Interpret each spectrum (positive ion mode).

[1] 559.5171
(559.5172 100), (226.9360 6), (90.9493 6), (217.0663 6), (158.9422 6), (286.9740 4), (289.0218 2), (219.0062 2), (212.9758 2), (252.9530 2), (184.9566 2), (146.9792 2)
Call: Likely inorganic or metal-containing ion. (p = 0.80). Eluted at 11.8 min.

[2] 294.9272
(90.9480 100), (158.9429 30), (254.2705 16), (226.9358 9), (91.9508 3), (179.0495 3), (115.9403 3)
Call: Likely inorganic or metal-containing ion. (p = 0.80). Eluted at 11.8 min.

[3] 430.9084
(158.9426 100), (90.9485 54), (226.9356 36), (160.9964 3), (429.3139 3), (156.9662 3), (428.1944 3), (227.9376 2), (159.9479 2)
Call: Likely inorganic or metal-containing ion. (p = 0.80). Eluted at 11.8 min.

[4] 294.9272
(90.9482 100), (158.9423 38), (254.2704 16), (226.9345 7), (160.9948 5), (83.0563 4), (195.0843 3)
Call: Likely inorganic or metal-containing ion. (p = 0.80). Eluted at 11.8 min.

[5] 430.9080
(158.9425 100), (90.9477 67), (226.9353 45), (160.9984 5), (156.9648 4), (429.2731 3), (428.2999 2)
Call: Likely inorganic or metal-containing ion. (p = 0.80). Eluted at 11.9 min.

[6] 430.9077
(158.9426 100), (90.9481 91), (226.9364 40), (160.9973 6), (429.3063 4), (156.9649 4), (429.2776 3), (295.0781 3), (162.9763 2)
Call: Likely inorganic or metal-containing ion. (p = 0.80). Eluted at 11.9 min.

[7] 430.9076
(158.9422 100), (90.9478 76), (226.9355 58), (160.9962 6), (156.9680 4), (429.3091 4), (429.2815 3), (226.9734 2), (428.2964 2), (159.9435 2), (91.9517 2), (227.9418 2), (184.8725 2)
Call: Likely inorganic or metal-containing ion. (p = 0.80). Eluted at 11.9 min.

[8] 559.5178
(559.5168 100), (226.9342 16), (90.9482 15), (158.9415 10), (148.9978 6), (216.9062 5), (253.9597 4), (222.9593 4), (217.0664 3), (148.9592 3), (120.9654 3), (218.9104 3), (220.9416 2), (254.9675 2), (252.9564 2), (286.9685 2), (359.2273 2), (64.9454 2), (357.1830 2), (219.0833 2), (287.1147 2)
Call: Likely inorganic or metal-containing ion. This scan alone may not settle the call. (p = 0.77). Eluted at 12.0 min.

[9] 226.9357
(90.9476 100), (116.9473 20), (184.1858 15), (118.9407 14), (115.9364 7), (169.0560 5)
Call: Likely inorganic or metal-containing ion. (p = 0.80). Eluted at 12.0 min.

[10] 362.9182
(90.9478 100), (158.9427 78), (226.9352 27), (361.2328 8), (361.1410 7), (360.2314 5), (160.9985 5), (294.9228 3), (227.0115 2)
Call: Likely inorganic or metal-containing ion. (p = 0.80). Eluted at 12.1 min.

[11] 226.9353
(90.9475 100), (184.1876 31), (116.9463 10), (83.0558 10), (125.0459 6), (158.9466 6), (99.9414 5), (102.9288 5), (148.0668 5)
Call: Likely inorganic or metal-containing ion. (p = 0.80). Eluted at 12.1 min.

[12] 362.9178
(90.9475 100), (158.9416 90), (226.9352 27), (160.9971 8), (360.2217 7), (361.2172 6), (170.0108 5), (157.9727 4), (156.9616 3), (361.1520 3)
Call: Likely inorganic or metal-containing ion. (p = 0.80). Eluted at 12.1 min.

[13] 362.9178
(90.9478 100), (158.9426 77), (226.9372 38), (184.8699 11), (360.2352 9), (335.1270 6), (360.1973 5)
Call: Likely inorganic or metal-containing ion. (p = 0.80). Eluted at 12.2 min.

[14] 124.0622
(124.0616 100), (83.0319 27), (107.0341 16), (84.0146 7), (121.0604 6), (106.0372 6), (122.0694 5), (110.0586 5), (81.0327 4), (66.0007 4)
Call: Best ion formula, uncertain: C4H6N5+. May be an in-source fragment. Eluted at 12.2 min.

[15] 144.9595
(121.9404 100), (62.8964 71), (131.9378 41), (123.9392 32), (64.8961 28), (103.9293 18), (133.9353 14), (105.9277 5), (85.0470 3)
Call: Likely inorganic or metal-containing ion. (p = 0.80). Eluted at 12.2 min.

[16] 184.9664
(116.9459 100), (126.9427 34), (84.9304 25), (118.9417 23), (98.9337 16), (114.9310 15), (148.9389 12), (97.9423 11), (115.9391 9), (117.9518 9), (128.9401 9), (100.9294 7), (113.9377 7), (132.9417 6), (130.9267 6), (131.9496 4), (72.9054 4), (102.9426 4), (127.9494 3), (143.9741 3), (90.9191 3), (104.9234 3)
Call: Likely inorganic or metal-containing ion. (p = 0.80). Eluted at 12.3 min.

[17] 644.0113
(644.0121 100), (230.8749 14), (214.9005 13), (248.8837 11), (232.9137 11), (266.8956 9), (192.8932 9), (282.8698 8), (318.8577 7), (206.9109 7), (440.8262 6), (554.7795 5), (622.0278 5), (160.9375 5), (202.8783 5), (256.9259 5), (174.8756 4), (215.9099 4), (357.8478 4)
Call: Likely inorganic or metal-containing ion. This scan alone may not settle the call. (p = 0.78). Eluted at 12.4 min.

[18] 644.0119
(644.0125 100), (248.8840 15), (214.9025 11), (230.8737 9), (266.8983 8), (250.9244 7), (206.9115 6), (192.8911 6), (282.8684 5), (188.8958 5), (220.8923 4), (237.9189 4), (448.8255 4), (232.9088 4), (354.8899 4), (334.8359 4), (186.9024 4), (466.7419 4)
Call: Likely inorganic or metal-containing ion. This scan alone may not settle the call. (p = 0.78). Eluted at 12.4 min.

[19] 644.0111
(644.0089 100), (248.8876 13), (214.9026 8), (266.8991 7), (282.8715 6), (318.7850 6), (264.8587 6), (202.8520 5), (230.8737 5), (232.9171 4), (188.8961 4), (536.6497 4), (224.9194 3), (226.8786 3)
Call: Likely inorganic or metal-containing ion. This scan alone may not settle the call. (p = 0.78). Eluted at 12.5 min.

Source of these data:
Sample origin: Cyanobacteria
MS platform: maXis
Preparation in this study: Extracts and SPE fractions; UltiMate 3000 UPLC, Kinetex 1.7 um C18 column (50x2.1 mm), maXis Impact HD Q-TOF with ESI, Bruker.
Method: C18 reversed phase, ESI, maXis Q-TOF
Data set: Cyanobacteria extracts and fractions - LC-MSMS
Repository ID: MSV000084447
